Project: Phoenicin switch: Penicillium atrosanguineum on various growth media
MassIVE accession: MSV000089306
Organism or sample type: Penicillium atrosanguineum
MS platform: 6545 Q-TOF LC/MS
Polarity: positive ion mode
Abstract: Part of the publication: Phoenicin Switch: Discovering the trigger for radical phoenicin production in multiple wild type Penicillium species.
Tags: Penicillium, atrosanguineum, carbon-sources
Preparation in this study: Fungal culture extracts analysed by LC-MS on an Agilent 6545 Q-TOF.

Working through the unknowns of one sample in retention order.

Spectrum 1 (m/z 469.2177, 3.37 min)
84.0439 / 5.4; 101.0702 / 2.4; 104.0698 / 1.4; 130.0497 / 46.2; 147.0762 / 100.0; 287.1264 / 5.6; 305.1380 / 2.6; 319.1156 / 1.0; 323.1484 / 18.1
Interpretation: Likely formula C22H32N2O9 ([M+H]+, ion C22H33N2O9+). Class: Carboxylic acids and derivatives. (p = 0.84).
Peaks:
84.0439 C4H6NO+
130.0497 C5H8NO3+
147.0762 C5H11N2O3+
323.1484 C17H23O6+

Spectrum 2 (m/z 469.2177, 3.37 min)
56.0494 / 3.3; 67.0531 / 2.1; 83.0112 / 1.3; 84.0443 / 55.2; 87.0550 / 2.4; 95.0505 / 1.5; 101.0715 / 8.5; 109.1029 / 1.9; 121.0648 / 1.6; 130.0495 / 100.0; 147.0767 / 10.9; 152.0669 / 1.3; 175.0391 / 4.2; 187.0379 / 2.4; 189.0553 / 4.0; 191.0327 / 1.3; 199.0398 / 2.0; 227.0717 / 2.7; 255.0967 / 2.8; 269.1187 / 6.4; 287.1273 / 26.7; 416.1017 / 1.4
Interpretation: Likely formula C22H32N2O9 ([M+H]+, ion C22H33N2O9+). Class: Carboxylic acids and derivatives. (p = 0.71).
Peaks:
84.0443 C4H6NO+
101.0715 C4H9N2O+
130.0495 C5H8NO3+
147.0767 C5H11N2O3+
175.0391 C10H7O3+
189.0553 C11H9O3+
287.1273 C17H19O4+

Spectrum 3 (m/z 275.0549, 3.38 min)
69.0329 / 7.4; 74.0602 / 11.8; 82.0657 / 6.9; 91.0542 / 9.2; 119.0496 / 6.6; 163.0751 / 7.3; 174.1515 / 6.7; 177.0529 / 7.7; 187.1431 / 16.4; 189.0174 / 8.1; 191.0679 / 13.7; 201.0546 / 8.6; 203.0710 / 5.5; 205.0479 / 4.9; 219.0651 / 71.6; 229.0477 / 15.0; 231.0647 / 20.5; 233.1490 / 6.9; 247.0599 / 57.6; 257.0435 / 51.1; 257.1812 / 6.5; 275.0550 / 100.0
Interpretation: Ion formula probably C14H11O6+. (p = 0.80).
Possible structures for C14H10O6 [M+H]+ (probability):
0.06 3,4,8,9-tetrahydroxy-1-methylbenzo[c]chromen-6-one, Cc1cc(O)c(O)c2oc(=O)c3cc(O)c(O)cc3c12
0.04 3,4,9,10-tetrahydroxy-8-methylbenzo[c]chromen-6-one, Cc1cc2c(=O)oc3c(O)c(O)ccc3c2c(O)c1O
0.04 1,2,3-trihydroxy-6-methoxyxanthen-9-one, COc1ccc2c(=O)c3c(O)c(O)c(O)cc3oc2c1
0.86 something else
Peaks:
69.0329 C4H5O+
91.0542 C7H7+
119.0496 C8H7O+
201.0546 C12H9O3+ (loss of C2H2O3)
203.0710 C12H11O3+ (loss of C2O3)
219.0651 C12H11O4+ (loss of C2O2)
231.0647 C13H11O4+ (loss of CO2)
247.0599 C13H11O5+ (loss of CO)
257.0435 C14H9O5+ (loss of H2O)
275.0550 precursor

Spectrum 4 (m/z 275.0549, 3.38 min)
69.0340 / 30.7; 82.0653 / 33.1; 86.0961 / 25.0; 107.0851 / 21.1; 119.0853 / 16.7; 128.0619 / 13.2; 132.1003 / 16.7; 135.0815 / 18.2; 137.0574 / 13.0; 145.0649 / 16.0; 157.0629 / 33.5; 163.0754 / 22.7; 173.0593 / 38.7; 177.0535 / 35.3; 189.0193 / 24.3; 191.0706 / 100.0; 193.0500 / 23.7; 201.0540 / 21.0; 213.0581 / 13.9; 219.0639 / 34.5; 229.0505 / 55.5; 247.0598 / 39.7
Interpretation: Reads as metal adduct ion. (p = 0.63)

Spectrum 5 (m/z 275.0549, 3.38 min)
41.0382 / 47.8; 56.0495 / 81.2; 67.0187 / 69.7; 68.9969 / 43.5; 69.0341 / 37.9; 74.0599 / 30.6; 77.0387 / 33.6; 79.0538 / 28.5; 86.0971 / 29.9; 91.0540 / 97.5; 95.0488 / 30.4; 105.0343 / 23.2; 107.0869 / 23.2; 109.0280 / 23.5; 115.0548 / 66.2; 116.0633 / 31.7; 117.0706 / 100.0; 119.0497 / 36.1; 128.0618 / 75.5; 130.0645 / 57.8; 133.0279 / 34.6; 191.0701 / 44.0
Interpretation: Small ions: 109.0280 C6H5O2+, 95.0488 C6H7O+, 91.0540 C7H7+, 79.0538 C6H7+, 77.0387 C6H5+, 74.0599 C3H8NO+, 56.0495 C3H6N+, 41.0382 C3H5+.

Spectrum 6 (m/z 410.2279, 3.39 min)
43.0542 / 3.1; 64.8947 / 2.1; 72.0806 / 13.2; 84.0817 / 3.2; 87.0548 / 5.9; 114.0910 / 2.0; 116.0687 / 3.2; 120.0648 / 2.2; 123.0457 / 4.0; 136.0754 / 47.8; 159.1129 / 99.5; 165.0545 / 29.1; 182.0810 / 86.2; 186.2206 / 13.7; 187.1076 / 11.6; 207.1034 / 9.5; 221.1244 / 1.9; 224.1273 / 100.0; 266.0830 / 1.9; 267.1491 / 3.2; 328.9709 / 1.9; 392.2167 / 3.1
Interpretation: Likely formula C20H31N3O6 ([M+H]+, ion C20H32N3O6+). This scan alone may not settle the call. (p = 0.90).
Peaks:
72.0806 C4H10N+
87.0548 C3H7N2O+
136.0754 C8H10NO+
159.1129 C7H15N2O2+
165.0545 C9H9O3+
182.0810 C9H12NO3+
186.2206 C12H28N+
187.1076 C8H15N2O3+
224.1273 C12H18NO3+

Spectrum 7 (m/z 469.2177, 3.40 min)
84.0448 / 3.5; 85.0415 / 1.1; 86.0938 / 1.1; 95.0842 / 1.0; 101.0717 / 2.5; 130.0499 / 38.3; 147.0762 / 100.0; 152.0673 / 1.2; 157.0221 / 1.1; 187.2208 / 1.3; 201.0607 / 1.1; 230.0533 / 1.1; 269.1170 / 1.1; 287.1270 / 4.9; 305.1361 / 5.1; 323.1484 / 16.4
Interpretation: Likely formula C22H32N2O9 ([M+H]+, ion C22H33N2O9+). Class: Carboxylic acids and derivatives. (p = 0.84).
Peaks:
130.0499 C5H8NO3+
147.0762 C5H11N2O3+
287.1270 C17H19O4+
323.1484 C17H23O6+

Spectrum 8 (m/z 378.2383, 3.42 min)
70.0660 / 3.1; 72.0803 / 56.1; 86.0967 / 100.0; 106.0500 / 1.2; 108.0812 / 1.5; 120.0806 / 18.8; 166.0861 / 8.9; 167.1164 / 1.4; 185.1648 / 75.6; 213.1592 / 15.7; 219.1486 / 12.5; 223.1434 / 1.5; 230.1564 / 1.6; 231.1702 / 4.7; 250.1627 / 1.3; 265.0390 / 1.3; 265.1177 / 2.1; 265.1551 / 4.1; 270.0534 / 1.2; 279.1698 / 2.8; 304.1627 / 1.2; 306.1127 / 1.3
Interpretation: [M+H]+ of C20H31N3O4; a weak lead is Val-Ile-Phe, CCC(C)C(NC(=O)C(N)C(C)C)C(=O)NC(Cc1ccccc1)C(=O)O or something close to it. Class: Polypeptides. (p = 0.52).
Possible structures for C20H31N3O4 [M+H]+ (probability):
0.19 Val-Leu-Phe, CC(C)CC(NC(=O)C(N)C(C)C)C(=O)NC(Cc1ccccc1)C(=O)O
0.08 Val-Ile-Phe, CCC(C)C(NC(=O)C(N)C(C)C)C(=O)NC(Cc1ccccc1)C(=O)O
0.73 something else
Peaks:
72.0803 C4H10N+
86.0967 C5H12N+
120.0806 C8H10N+
166.0861 C9H12NO2+
185.1648 C10H21N2O+
213.1592 C11H21N2O2+
219.1486 C13H19N2O+
231.1702 C11H23N2O3+
265.1551 C14H21N2O3+

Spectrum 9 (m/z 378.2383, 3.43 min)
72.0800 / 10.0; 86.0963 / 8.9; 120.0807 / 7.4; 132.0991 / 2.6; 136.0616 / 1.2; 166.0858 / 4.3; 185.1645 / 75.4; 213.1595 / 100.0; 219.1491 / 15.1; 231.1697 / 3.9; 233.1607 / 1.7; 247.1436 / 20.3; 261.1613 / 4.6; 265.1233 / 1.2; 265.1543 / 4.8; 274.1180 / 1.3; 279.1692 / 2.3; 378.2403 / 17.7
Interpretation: [M+H]+ of C20H31N3O4; a weak lead is Ile-Val-Phe, CCC(C)C(N)C(=O)NC(C(=O)NC(Cc1ccccc1)C(=O)O)C(C)C or something close to it. Class: Polypeptides. (p = 0.52).
Possible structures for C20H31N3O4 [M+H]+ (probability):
0.12 Ile-Val-Phe, CCC(C)C(N)C(=O)NC(C(=O)NC(Cc1ccccc1)C(=O)O)C(C)C
0.10 Leu-Val-Phe, CC(C)CC(N)C(=O)NC(C(=O)NC(Cc1ccccc1)C(=O)O)C(C)C
0.07 Val-Leu-Phe, CC(C)CC(NC(=O)C(N)C(C)C)C(=O)NC(Cc1ccccc1)C(=O)O
0.06 Val-Ile-Phe, CCC(C)C(NC(=O)C(N)C(C)C)C(=O)NC(Cc1ccccc1)C(=O)O
0.65 something else
Peaks:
72.0800 C4H10N+
86.0963 C5H12N+
120.0807 C8H10N+
166.0858 C9H12NO2+
185.1645 C10H21N2O+
213.1595 C11H21N2O2+
219.1491 C13H19N2O+
247.1436 C14H19N2O2+
265.1543 C14H21N2O3+
378.2403 precursor

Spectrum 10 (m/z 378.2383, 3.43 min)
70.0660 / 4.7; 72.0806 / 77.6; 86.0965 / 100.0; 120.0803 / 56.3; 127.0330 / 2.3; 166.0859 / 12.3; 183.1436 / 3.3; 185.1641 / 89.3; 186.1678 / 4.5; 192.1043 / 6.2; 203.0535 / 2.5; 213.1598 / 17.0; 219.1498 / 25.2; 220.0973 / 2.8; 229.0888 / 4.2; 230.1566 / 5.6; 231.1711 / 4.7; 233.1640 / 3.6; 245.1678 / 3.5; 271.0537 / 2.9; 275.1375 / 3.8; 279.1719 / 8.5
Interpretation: [M+H]+ of C20H31N3O4; a weak lead is Val-Ile-Phe, CCC(C)C(NC(=O)C(N)C(C)C)C(=O)NC(Cc1ccccc1)C(=O)O or something close to it. Class: Polypeptides. (p = 0.52).
Possible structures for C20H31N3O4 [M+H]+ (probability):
0.19 Val-Leu-Phe, CC(C)CC(NC(=O)C(N)C(C)C)C(=O)NC(Cc1ccccc1)C(=O)O
0.08 Val-Ile-Phe, CCC(C)C(NC(=O)C(N)C(C)C)C(=O)NC(Cc1ccccc1)C(=O)O
0.73 something else
Peaks:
70.0660 C4H8N+
72.0806 C4H10N+
86.0965 C5H12N+
120.0803 C8H10N+
166.0859 C9H12NO2+
185.1641 C10H21N2O+
213.1598 C11H21N2O2+
219.1498 C13H19N2O+
231.1711 C11H23N2O3+

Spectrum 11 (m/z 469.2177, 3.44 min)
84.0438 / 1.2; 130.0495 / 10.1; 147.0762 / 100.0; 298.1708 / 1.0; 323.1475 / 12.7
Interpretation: Likely formula C22H32N2O9 ([M+H]+, ion C22H33N2O9+). Class: Carboxylic acids and derivatives. (p = 0.84).
Peaks:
130.0495 C5H8NO3+
147.0762 C5H11N2O3+

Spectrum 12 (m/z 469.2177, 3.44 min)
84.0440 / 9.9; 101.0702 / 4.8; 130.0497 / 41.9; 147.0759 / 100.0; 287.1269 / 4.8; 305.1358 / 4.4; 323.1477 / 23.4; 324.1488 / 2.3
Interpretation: Likely formula C22H32N2O9 ([M+H]+, ion C22H33N2O9+). Class: Carboxylic acids and derivatives. (p = 0.84).
Peaks:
84.0440 C4H6NO+
101.0702 C4H9N2O+
130.0497 C5H8NO3+
147.0759 C5H11N2O3+
287.1269 C17H19O4+
323.1477 C17H23O6+

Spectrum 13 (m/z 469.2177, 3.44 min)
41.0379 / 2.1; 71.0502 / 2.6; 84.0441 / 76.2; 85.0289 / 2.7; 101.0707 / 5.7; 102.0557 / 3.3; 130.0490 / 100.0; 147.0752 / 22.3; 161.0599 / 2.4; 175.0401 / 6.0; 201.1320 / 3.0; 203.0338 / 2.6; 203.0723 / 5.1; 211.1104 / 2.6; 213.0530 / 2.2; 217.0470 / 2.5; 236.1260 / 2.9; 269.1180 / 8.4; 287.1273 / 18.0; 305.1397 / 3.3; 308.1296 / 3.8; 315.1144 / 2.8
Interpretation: Likely formula C22H32N2O9 ([M+H]+, ion C22H33N2O9+). Class: Carboxylic acids and derivatives. (p = 0.70).
Peaks:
84.0441 C4H6NO+
101.0707 C4H9N2O+
130.0490 C5H8NO3+
287.1273 C17H19O4+

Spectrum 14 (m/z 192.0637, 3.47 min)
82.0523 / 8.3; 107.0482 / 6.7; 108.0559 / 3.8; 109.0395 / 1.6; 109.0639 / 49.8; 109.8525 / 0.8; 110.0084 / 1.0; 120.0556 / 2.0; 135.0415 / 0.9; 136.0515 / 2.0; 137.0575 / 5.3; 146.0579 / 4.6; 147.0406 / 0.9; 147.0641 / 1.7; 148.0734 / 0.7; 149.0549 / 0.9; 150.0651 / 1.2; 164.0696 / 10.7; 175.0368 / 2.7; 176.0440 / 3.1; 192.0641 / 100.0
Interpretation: Neutral losses: CO to 164.0696.

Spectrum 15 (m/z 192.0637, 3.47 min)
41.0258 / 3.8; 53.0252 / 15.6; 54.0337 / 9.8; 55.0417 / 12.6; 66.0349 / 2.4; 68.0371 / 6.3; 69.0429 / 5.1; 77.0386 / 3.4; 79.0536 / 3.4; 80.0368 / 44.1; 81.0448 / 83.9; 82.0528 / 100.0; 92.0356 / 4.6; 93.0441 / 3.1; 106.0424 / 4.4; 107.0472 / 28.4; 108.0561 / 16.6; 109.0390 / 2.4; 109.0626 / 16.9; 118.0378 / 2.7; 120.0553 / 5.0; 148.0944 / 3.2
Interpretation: Small ions: 81.0448 C4H5N2+, 54.0337 C3H4N+.

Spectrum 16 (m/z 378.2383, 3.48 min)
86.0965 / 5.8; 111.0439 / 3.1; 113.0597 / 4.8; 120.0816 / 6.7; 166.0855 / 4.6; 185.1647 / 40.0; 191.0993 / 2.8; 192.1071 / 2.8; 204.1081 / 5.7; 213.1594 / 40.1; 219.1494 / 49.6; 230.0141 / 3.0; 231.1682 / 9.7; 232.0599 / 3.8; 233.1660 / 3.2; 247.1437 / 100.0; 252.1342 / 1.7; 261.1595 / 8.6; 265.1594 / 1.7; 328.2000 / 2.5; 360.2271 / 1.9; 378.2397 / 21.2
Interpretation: [M+H]+ of C20H31N3O4; a weak lead is Val-Ile-Phe, CCC(C)C(NC(=O)C(N)C(C)C)C(=O)NC(Cc1ccccc1)C(=O)O or something close to it. This scan alone may not settle the call. (p = 0.52).
Possible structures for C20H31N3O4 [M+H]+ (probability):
0.17 Val-Leu-Phe, CC(C)CC(NC(=O)C(N)C(C)C)C(=O)NC(Cc1ccccc1)C(=O)O
0.07 Val-Ile-Phe, CCC(C)C(NC(=O)C(N)C(C)C)C(=O)NC(Cc1ccccc1)C(=O)O
0.76 something else
Peaks:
86.0965 C5H12N+
113.0597 C6H9O2+
120.0816 C8H10N+
166.0855 C9H12NO2+
185.1647 C10H21N2O+
213.1594 C11H21N2O2+
219.1494 C13H19N2O+
247.1437 C14H19N2O2+
261.1595 C15H21N2O2+
378.2397 precursor

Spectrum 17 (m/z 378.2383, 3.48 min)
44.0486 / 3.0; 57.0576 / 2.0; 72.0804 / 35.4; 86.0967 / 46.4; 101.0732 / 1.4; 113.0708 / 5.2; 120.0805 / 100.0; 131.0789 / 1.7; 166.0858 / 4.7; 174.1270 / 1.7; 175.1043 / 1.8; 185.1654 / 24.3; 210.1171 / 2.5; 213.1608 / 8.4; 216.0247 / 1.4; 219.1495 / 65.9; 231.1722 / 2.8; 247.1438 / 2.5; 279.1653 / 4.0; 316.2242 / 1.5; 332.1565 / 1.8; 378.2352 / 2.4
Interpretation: [M+H]+ of C20H31N3O4; a weak lead is Ile-Val-Phe, CCC(C)C(N)C(=O)NC(C(=O)NC(Cc1ccccc1)C(=O)O)C(C)C or something close to it. Class: Polypeptides. (p = 0.52).
Possible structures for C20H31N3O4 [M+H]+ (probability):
0.12 Ile-Val-Phe, CCC(C)C(N)C(=O)NC(C(=O)NC(Cc1ccccc1)C(=O)O)C(C)C
0.10 Leu-Val-Phe, CC(C)CC(N)C(=O)NC(C(=O)NC(Cc1ccccc1)C(=O)O)C(C)C
0.07 Val-Leu-Phe, CC(C)CC(NC(=O)C(N)C(C)C)C(=O)NC(Cc1ccccc1)C(=O)O
0.06 Val-Ile-Phe, CCC(C)C(NC(=O)C(N)C(C)C)C(=O)NC(Cc1ccccc1)C(=O)O
0.65 something else
Peaks:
72.0804 C4H10N+
86.0967 C5H12N+
113.0708 C5H9N2O+
120.0805 C8H10N+
166.0858 C9H12NO2+
185.1654 C10H21N2O+
219.1495 C13H19N2O+
378.2352 precursor

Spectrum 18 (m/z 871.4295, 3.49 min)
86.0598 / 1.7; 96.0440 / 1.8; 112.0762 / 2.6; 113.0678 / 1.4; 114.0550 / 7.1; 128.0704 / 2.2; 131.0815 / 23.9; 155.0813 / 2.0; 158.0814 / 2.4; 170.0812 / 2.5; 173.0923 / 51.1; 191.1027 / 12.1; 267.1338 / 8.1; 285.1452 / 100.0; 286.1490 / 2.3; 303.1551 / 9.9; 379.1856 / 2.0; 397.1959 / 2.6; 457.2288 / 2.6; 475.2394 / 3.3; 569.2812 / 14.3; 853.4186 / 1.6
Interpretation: Likely formula C39H62N6O16 ([M+H]+, ion C39H63N6O16+). (p = 0.80).
Possible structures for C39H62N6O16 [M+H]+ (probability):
0.18 CC(=O)NC(CCCN(O)C(=O)C=C(C)CCOC(=O)C(CCCN(O)C(=O)C=C(C)CCOC(=O)C(CCCN(O)C(=O)C=C(C)CCO)NC(C)=O)NC(C)=O)C(=O)O (in silico)
0.82 something else
Peaks:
114.0550 C5H8NO2+
131.0815 C5H11N2O2+
173.0923 C7H13N2O3+
191.1027 C7H15N2O4+
267.1338 C13H19N2O4+
303.1551 C13H23N2O6+

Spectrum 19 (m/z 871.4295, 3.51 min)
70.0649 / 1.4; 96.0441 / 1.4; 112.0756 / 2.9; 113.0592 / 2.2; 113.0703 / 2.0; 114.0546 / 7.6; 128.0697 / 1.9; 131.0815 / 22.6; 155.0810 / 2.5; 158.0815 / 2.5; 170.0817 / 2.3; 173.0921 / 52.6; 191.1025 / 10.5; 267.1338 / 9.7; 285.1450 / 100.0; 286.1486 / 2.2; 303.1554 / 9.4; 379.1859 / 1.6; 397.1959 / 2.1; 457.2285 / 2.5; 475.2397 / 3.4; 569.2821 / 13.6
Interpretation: Likely formula C39H62N6O16 ([M+H]+, ion C39H63N6O16+). (p = 0.80).
Possible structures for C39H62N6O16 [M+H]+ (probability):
0.18 CC(=O)NC(CCCN(O)C(=O)C=C(C)CCOC(=O)C(CCCN(O)C(=O)C=C(C)CCOC(=O)C(CCCN(O)C(=O)C=C(C)CCO)NC(C)=O)NC(C)=O)C(=O)O (in silico)
0.82 something else
Peaks:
114.0546 C5H8NO2+
131.0815 C5H11N2O2+
173.0921 C7H13N2O3+
191.1025 C7H15N2O4+
267.1338 C13H19N2O4+
569.2821 C26H41N4O10+

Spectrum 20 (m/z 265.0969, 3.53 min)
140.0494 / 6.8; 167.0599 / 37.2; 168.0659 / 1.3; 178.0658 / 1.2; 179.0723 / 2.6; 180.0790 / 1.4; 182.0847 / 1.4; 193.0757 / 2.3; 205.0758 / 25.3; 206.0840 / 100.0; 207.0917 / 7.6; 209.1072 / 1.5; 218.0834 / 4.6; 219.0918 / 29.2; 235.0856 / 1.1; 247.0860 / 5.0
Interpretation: Likely Perlolyrine, OCc1ccc(-c2nccc3c2[nH]c2ccccc23)o1 (C16H12N2O2, [M+H]+). (p = 0.77).
Possible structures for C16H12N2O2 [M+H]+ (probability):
0.77 Perlolyrine, OCc1ccc(-c2nccc3c2[nH]c2ccccc23)o1
0.03 [2-(9H-pyrido[3,4-b]indol-1-yl)furan-3-yl]methanol, OCc1ccoc1-c1nccc2c1[nH]c1ccccc12
0.20 something else
Peaks:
140.0494 C10H6N+
167.0599 C11H7N2+ (*c1nccc2c1[nH]c1ccccc12)
205.0758 C14H9N2+ (loss of C2H4O2)
206.0840 C14H10N2+•
207.0917 C14H11N2+ (loss of C2H2O2)
219.0918 C15H11N2+ (loss of CH2O2)
247.0860 C16H11N2O+ (loss of H2O)

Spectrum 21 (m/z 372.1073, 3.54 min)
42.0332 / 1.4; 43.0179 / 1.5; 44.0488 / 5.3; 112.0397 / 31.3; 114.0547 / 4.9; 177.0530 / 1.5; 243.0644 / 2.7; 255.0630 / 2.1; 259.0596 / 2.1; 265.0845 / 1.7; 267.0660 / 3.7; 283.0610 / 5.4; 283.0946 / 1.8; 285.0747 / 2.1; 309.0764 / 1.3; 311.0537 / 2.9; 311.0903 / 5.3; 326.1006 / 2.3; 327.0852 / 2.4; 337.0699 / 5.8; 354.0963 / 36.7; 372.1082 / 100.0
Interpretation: Likely formula C19H17NO7 ([M+H]+, ion C19H18NO7+). (p = 0.85).
Possible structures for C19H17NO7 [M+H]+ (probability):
0.15 CC(=O)c1c(O)c(C)c(O)c2c1OC1=CC(=O)C(=C(O)C=CN)C(=O)C12C (in silico)
0.03 CC(=O)c1c(O)c(C(C)=O)c2c(c1O)C1(C)C(=O)C(=C(C)N)C(=O)C=C1O2 (in silico)
0.82 something else
Peaks:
43.0179 C2H3O+
44.0488 C2H6N+
112.0397 C5H6NO2+
114.0547 C5H8NO2+
243.0644 C14H11O4+
259.0596 C14H11O5+
285.0747 C16H13O5+ (loss of C3H5NO2)
311.0903 C18H15O5+ (loss of CH3NO2)
327.0852 C18H15O6+ (loss of CH3NO)
337.0699 C19H13O6+ (loss of H2O + NH3)
354.0963 C19H16NO6+ (loss of H2O)
372.1082 precursor

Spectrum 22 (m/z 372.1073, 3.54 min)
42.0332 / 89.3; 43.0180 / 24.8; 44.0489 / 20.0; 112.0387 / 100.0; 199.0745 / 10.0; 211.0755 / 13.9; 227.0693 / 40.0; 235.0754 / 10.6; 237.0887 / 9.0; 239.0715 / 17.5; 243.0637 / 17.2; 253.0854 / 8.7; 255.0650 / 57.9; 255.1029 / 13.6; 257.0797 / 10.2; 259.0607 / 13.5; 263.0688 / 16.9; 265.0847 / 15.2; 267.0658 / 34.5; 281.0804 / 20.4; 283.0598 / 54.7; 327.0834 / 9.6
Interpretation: Likely formula C19H17NO7 ([M+H]+, ion C19H18NO7+). (p = 0.90).
Possible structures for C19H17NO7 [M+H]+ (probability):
0.07 CC(=O)c1c(O)c(C)c(O)c2c1OC1=CC(=O)C(=C(C)NC=O)C(=O)C12C (in silico)
0.05 CC(=O)c1c(O)c(C)c(O)c2c1OC1=CC(=O)C(=C(O)C=CN)C(=O)C12C (in silico)
0.88 something else
Peaks:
42.0332 C2H4N+
43.0180 C2H3O+
44.0489 C2H6N+
112.0387 C5H6NO2+
199.0745 C13H11O2+
211.0755 C14H11O2+
227.0693 C14H11O3+
235.0754 C16H11O2+
253.0854 C16H13O3+
255.0650 C15H11O4+
257.0797 C15H13O4+
259.0607 C14H11O5+
267.0658 C16H11O4+
281.0804 C17H13O4+ (loss of C2H5NO3)
283.0598 C16H11O5+ (loss of C3H7NO2)
